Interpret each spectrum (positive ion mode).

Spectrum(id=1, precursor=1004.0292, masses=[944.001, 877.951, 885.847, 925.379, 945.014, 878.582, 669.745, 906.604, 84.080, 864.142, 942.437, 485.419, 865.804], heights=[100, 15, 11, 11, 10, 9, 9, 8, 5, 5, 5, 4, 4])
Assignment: Mass differences fit C2H4O2 to 944.001. Elutes at 1.7 min.

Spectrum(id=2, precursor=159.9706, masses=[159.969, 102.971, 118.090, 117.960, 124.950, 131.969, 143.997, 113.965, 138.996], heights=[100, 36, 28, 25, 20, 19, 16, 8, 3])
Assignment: Mass differences fit C2H2O to 117.960, CH2O2 to 113.965. Elutes at 2.9 min.

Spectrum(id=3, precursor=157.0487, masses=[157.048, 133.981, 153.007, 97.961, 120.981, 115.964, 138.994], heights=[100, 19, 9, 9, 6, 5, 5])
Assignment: Ion formula probably C7H9O4+. Another ion of the same compound would help confirm this. Elutes at 3.1 min.

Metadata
Organism: Homo sapiens
Instrument: maXis
Study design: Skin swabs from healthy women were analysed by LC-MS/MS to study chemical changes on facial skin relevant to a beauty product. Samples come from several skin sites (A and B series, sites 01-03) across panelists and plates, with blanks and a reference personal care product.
Method: C18 reverse phase, ESI positive, maXis
Extract: ethanol-water 1:1
Material: facial skin swab
Clinical group: healthy
Project: Shiseido skin samples
Repository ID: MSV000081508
